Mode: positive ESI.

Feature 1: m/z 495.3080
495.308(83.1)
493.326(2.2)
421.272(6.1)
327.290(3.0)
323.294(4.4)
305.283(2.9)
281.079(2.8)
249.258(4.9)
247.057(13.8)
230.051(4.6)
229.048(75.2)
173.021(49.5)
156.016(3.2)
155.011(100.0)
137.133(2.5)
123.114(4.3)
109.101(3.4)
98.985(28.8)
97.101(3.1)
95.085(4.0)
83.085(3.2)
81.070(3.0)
Likely the lipid LPG O-18:2 (C24H47O8P, [M+H]+). Observed at 481 s.

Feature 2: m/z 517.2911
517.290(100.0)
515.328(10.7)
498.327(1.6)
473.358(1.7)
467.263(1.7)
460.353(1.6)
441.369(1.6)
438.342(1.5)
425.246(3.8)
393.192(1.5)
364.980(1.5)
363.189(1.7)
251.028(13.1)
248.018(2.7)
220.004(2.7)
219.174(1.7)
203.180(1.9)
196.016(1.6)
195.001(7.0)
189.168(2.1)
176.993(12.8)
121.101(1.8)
Ion formula C24H47NaO8P+; adduct and structure open. This ion alone may not settle the call. Observed at 486 s.

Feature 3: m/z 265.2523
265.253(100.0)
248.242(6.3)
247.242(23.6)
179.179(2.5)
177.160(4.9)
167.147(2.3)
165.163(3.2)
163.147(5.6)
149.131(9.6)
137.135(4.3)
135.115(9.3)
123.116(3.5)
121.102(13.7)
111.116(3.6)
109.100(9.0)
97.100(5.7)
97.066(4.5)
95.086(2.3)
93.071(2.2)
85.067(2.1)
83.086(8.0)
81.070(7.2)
Losses from the precursor: H2O to 247.242. Likely the lipid FA 18:1 (C18H34O2, [M+H-H2O]+). Observed at 489 s.

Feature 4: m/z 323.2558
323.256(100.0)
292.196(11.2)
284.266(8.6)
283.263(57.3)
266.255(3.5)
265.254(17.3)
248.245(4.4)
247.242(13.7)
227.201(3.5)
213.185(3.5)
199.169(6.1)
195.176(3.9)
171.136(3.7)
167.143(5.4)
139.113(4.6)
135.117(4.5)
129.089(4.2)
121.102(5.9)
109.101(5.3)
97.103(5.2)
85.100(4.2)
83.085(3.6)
Best ion formula, uncertain: C18H36NaO3+. Observed at 489 s.

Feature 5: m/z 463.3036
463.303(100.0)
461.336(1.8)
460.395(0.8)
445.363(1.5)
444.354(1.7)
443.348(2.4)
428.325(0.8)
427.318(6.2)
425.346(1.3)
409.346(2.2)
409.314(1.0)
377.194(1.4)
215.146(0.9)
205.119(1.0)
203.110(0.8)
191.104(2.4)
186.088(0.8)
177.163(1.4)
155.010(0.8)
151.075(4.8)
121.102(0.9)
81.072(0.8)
By mass alone: 121.102 C9H13+. Observed at 489 s.

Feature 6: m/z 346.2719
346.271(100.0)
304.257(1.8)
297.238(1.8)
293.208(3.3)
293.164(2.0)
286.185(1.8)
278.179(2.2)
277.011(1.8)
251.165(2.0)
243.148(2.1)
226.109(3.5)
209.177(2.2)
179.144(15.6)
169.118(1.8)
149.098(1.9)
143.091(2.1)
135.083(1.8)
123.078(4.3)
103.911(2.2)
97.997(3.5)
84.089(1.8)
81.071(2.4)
Ion formula C20H37NNaO2+; adduct and structure open. This ion alone may not settle the call. Observed at 494 s.

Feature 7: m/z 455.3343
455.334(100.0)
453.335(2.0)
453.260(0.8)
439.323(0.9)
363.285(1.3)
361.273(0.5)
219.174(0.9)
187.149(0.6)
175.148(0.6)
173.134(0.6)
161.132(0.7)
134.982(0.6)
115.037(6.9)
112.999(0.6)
Best ion formula, uncertain: C24H48NaO6+. Observed at 496 s.

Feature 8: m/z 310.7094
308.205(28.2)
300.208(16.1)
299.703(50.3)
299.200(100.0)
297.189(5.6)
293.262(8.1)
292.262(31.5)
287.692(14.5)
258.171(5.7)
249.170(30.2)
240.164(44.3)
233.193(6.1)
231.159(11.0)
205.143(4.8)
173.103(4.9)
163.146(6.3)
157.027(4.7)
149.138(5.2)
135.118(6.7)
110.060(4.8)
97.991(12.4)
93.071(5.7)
By mass alone: 93.071 C7H9+. Observed at 497 s.

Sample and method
Species: Mus musculus
Acquired on: maXis
Preparation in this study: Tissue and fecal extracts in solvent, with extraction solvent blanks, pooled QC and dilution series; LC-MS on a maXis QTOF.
Treatment: control with PIC
Material: cecum
Study: CalTech murine model autism study
